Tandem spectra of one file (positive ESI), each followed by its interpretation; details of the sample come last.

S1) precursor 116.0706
- high [over 20%]: 70.0652 [C4H8N+ pyrrolinium (proline/pyrrolidine immonium)], 116.0705 [C5H10NO2+ precursor]
- mid [5 to 20%]: 56.0498 [C3H6N+ loss of C2H4O2], 58.0654 [C3H8N+ loss of C2H2O2], 59.0730, 71.0604, 71.0854, 72.0807 [C4H10N+ loss of CO2], 74.0600 [C3H8NO+ loss of C2H2O], 88.0757 [C4H10NO+ loss of CO], 98.0963
- low [up to 5%]: 60.0446, 72.0558, 98.0713
Interpretation: [M+H]+ of C5H9NO2, probably Proline, O=C(O)C1CCCN1. (p = 0.80). Retention 5.0 min.
Chance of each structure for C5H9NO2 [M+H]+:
- Proline, O=C(O)C1CCCN1, p=80%
- none of these, p=20%

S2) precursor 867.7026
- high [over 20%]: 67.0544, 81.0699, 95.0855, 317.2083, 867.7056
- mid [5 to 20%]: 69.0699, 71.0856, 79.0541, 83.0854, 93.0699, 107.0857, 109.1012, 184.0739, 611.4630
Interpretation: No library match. No confident formula. Fragments with one fitting formula: 109.1012 C8H13+, 107.0857 C8H11+, 95.0855 C7H11+, 93.0699 C7H9+, 83.0854 C6H11+, 81.0699 C6H9+, 79.0541 C6H7+, 71.0856 C5H11+, 69.0699 C5H9+, 67.0544 C5H7+. Retention 5.1 min.

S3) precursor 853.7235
- high [over 20%]: 67.0544 [C5H7+], 69.0700 [C5H9+], 81.0700 [C6H9+], 95.0856 [C7H11+], 597.4847 [C37H66NaO4+], 853.7247 [C53H98NaO6+ precursor]
- mid [5 to 20%]: 71.0856 [C5H11+], 79.0541 [C6H7+], 83.0854 [C6H11+], 91.0545 [C7H7+], 93.0699 [C7H9+], 97.1016 [C7H13+], 109.1010 [C8H13+], 121.1016 [C9H13+]
Interpretation: Ion C53H98NaO6+, likely [M+Na]+ of C53H98O6; structure open. (p = 0.75). Retention 5.1 min.

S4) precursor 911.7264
- high [over 20%]: 67.0544 [C5H7+], 69.0699 [C5H9+], 79.0542 [C6H7+], 81.0699 [C6H9+], 95.0855 [C7H11+], 335.2186 [C18H32NaO4+], 771.6077, 823.6409 [C50H88NaO7+ loss of C5H12O], 893.7167, 911.7282 [C55H100NaO8+ precursor]
- mid [5 to 20%]: 71.0855 [C5H11+], 83.0856 [C6H11+], 93.0700 [C7H9+], 109.1016 [C8H13+]
Interpretation: Tentative composition C55H100NaO8+. Retention 5.1 min.

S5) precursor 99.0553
- high [over 20%]: 56.0498 [C3H6N+ loss of HNCO], 82.0652, 99.0554 [C4H7N2O+ precursor]
- mid [5 to 20%]: 57.0451 [C2H5N2+ loss of C2H2O], 58.0291 [C2H4NO+ loss of C2H3N], 58.0655, 72.0445 [C3H6NO+ loss of HCN]
- low [up to 5%]: 54.0342, 55.0546, 67.0419, 68.0495, 71.0606 [C3H7N2+ loss of CO], 81.0448 [C4H5N2+ loss of H2O], 82.0287
Interpretation: Ion C4H7N2O+, likely [M+H]+ of C4H6N2O; structure open. (p = 0.87). Retention 5.1 min.

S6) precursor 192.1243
- high [over 20%]: 105.9538, 109.0761 [C6H9N2+ loss of C3H5N3], 110.0714 [C5H8N3+ loss of C4H6N2], 123.9645, 146.9804, 149.0821 [C7H9N4+ loss of C2H5N], 151.0977 [C7H11N4+ loss of C2H3N], 192.1246 [C9H14N5+ precursor]
- mid [5 to 20%]: 64.9274, 111.0791, 112.0871 [C5H10N3+ loss of C4H4N2], 134.0712 [C7H8N3+ loss of C2H6N2], 150.1026 [C8H12N3+ loss of CH2N2], 175.0980 [C9H11N4+ loss of NH3]
Interpretation: Tentative composition C9H14N5+. (p = 0.57). Retention 5.1 min.

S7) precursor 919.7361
- high [over 20%]: 317.2085 [C18H30NaO3+], 919.7345 [C57H100NaO7+ precursor]
- mid [5 to 20%]: 67.0543 [C5H7+], 69.0699 [C5H9+], 79.0543 [C6H7+], 81.0699 [C6H9+], 83.0855 [C6H11+], 91.0543 [C7H7+], 93.0699 [C7H9+], 95.0855 [C7H11+], 97.1012 [C7H13+], 107.0855 [C8H11+], 109.1012 [C8H13+], 637.4778 [C39H66NaO5+]
Interpretation: Tentative composition C57H100NaO7+. Retention 5.1 min.

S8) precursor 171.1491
- high [over 20%]: 72.0444 [C3H6NO+ loss of C6H13N], 89.0709 [C3H9N2O+ loss of C6H10], 171.1491 [C9H19N2O+ precursor]
- mid [5 to 20%]: 55.0546 [C4H7+ loss of C5H12N2O], 83.0855 [C6H11+ loss of C3H8N2O], 100.1121 [C6H14N+ loss of C3H5NO], 113.1073 [C6H13N2+ loss of C3H6O]
- low [up to 5%]: 84.0444, 92.0496, 93.0575, 94.0605, 111.0916, 130.0500, 154.1335
Interpretation: Ion C9H19N2O+, likely [M+H]+ of C9H18N2O; structure open. (p = 0.88). Retention 5.2 min.
Chance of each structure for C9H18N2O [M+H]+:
- 3-Cyclohexyl-1,1-dimethylurea, CN(C)C(=O)NC1CCCCC1, p=27%
- none of these, p=73%

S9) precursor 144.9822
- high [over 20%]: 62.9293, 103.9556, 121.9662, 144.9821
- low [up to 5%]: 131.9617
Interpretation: Reads as inorganic or metal-containing ion. (p = 0.80). Retention 5.2 min.

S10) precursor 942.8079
- high [over 20%]: 67.0543 [C5H7+], 69.0699 [C5H9+], 79.0542 [C6H7+], 81.0699 [C6H9+], 93.0698 [C7H9+], 95.0856 [C7H11+], 277.2158 [C18H29O2+], 603.5342 [C39H71O4+], 615.4969 [C39H67O5+]
- mid [5 to 20%]: 83.0856 [C6H11+], 91.0543 [C7H7+], 109.1007 [C8H13+], 179.1429 [C12H19O+], 617.5084
Interpretation: Tentative composition C59H108NO7+. Retention 5.2 min.

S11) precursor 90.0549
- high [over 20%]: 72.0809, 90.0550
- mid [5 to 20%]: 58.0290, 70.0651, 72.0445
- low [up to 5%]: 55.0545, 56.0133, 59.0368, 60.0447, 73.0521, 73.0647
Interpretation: Tentative composition C3H8NO2+. Retention 5.2 min.

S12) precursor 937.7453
- high [over 20%]: 67.0544 [C5H7+], 69.0700 [C5H9+], 79.0543 [C6H7+], 81.0699 [C6H9+], 83.0604, 93.0699 [C7H9+], 95.0855 [C7H11+], 849.6570 [C52H90NaO7+ loss of C5H12O], 919.7344 [C57H100NaO7+ loss of H2O], 937.7458 [C57H102NaO8+ precursor]
- mid [5 to 20%]: 83.0854 [C6H11+], 109.1014 [C8H13+], 335.2198 [C18H32NaO4+], 797.6266
Interpretation: Tentative composition C57H102NaO8+. (p = 0.68). Retention 5.2 min.

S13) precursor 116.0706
- high [over 20%]: 70.0652 [C4H8N+ pyrrolinium (proline/pyrrolidine immonium)], 116.0706 [C5H10NO2+ precursor]
- mid [5 to 20%]: 58.0655 [C3H8N+ loss of C2H2O2], 59.0732, 71.0604, 74.0601 [C3H8NO+ loss of C2H2O], 88.0758 [C4H10NO+ loss of CO], 98.0965
- low [up to 5%]: 56.0497, 59.0607, 71.0858, 72.0808, 73.0758, 98.0715
Interpretation: [M+H]+ of C5H9NO2, probably Proline, O=C(O)C1CCCN1. Class: Carboxylic acids and derivatives. (p = 0.80). Retention 5.3 min.
Chance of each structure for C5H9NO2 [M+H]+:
- Proline, O=C(O)C1CCCN1, p=80%
- none of these, p=20%

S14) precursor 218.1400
- high [over 20%]: 70.0652 [C4H8N+ loss of C7H8N4], 81.0447 [C4H5N2+ loss of C7H11N3], 95.0603 [C5H7N2+ loss of C6H9N3], 122.0711 [C6H8N3+ loss of C5H8N2], 125.9800, 134.0714 [C7H8N3+ loss of C4H8N2], 136.0872 [C7H10N3+ loss of C4H6N2], 176.0930 [C8H10N5+ loss of C3H6], 177.1138, 180.0771, 194.0178, 195.0204, 195.0382, 218.1400 [C11H16N5+ precursor]
Interpretation: Composition C11H16N5+; not identified further. This scan alone may not settle the call. (p = 0.93). Retention 5.3 min.

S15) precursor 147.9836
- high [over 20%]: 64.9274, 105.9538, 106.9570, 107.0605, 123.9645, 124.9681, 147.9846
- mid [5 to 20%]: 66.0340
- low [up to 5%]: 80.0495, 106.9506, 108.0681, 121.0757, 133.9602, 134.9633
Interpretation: Reads as inorganic or metal-containing ion. (p = 0.80). Retention 5.3 min.

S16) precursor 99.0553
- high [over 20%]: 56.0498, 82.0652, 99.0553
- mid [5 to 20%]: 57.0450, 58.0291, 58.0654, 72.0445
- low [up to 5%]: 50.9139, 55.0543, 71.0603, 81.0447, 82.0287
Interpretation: Ion C4H7N2O+, likely [M+H]+ of C4H6N2O; structure open. Retention 5.3 min.

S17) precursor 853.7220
- high [over 20%]: 67.0544 [C5H7+], 69.0700 [C5H9+], 71.0856 [C5H11+], 81.0699 [C6H9+], 83.0854 [C6H11+], 95.0855 [C7H11+], 597.4854 [C37H66NaO4+], 853.7256 [C53H98NaO6+ precursor]
- mid [5 to 20%]: 79.0542 [C6H7+], 85.1011 [C6H13+], 93.0698 [C7H9+], 107.0854 [C8H11+], 109.1012 [C8H13+], 575.5007 [C35H68NaO4+]
Interpretation: Ion C53H98NaO6+, likely [M+Na]+ of C53H98O6; structure open. (p = 0.75). Retention 5.3 min.

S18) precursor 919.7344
- high [over 20%]: 81.0699 [C6H9+], 317.2085 [C18H30NaO3+], 919.7350 [C57H100NaO7+ precursor]
- mid [5 to 20%]: 67.0544 [C5H7+], 69.0699 [C5H9+], 79.0541 [C6H7+], 83.0854 [C6H11+], 93.0701 [C7H9+], 95.0855 [C7H11+], 97.1014 [C7H13+], 107.0857 [C8H11+], 109.1013 [C8H13+], 121.1014 [C9H13+], 637.4814
Interpretation: Tentative composition C57H100NaO7+. Retention 5.4 min.

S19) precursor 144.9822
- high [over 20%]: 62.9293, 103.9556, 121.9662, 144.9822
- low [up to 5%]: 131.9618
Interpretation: Reads as inorganic or metal-containing ion. (p = 0.80). Retention 5.4 min.

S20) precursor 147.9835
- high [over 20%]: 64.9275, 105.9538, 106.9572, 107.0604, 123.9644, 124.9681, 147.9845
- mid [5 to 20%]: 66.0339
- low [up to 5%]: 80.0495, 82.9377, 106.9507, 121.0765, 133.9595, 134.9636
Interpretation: Reads as inorganic or metal-containing ion. (p = 0.80). Retention 5.4 min.

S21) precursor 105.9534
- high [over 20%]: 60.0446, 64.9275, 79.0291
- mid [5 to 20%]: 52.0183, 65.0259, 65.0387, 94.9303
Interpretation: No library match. No confident formula. Retention 5.4 min.

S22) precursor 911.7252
- high [over 20%]: 67.0544 [C5H7+], 81.0699 [C6H9+], 95.0856 [C7H11+], 335.2188 [C18H32NaO4+], 823.6411 [C50H88NaO7+ loss of C5H12O], 893.7172 [C55H98NaO7+ loss of H2O], 911.7279 [C55H100NaO8+ precursor]
- mid [5 to 20%]: 69.0699 [C5H9+], 79.0544 [C6H7+], 83.0855 [C6H11+], 93.0698 [C7H9+], 109.1014 [C8H13+], 655.4875, 771.6157 [C48H83O7+ loss of C7H17NaO]
Interpretation: Tentative composition C55H100NaO8+. Retention 5.5 min.

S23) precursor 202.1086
- high [over 20%]: 120.0556 [C6H6N3+ loss of C4H6N2], 161.0821 [C8H9N4+ loss of C2H3N], 202.1087 [C10H12N5+ precursor]
- mid [5 to 20%]: 79.0290 [C4H3N2+ loss of C6H9N3], 93.0449 [C5H5N2+ loss of C5H7N3], 95.0606 [C5H7N2+ loss of C5H5N3], 121.0633, 134.0711 [C7H8N3+ loss of C3H4N2], 143.1067, 161.0131, 162.0898 [C8H10N4+•], 175.0974 [C9H11N4+ loss of HCN], 179.0070, 179.0926
Interpretation: Tentative composition C10H12N5+. (p = 0.76). Retention 5.5 min.

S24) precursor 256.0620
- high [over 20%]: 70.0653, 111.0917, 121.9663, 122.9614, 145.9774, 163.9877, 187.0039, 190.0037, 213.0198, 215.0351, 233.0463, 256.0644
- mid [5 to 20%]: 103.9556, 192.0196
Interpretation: Probably not a sample metabolite as such: iron adduct ion, FeC8H16N4O2+. (p = 0.88). Retention 5.5 min.

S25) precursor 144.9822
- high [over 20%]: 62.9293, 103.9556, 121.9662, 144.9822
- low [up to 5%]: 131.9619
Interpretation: Reads as inorganic or metal-containing ion. (p = 0.80). Retention 5.6 min.

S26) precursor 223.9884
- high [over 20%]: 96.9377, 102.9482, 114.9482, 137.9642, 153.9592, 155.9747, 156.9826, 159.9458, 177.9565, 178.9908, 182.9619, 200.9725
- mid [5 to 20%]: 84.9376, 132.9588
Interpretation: Reads as inorganic or metal-containing ion. (p = 0.80). Retention 5.6 min.

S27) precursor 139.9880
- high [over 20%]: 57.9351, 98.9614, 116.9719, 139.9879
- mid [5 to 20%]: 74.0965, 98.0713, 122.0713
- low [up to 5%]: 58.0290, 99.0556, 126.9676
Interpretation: Probably not a sample metabolite as such: nickel adduct ion, NiC4H6N2+. (p = 0.60). Retention 5.6 min.

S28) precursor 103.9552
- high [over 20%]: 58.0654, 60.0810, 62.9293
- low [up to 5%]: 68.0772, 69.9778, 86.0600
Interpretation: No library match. No confident formula. Retention 5.7 min.

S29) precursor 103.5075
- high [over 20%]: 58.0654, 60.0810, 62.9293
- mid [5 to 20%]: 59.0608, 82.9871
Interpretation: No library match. No confident formula. Retention 5.7 min.

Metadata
Species: Mus musculus
Acquired on: Q Exactive
Preparation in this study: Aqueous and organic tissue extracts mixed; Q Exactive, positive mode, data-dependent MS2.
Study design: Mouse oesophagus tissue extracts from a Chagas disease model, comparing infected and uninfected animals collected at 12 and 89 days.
Material: oesophagus tissue
Method: Q Exactive, positive mode, ddMS2
Extract: aqueous and organic extracts mixed
Title: Mice GIMap Oesophagus Positive
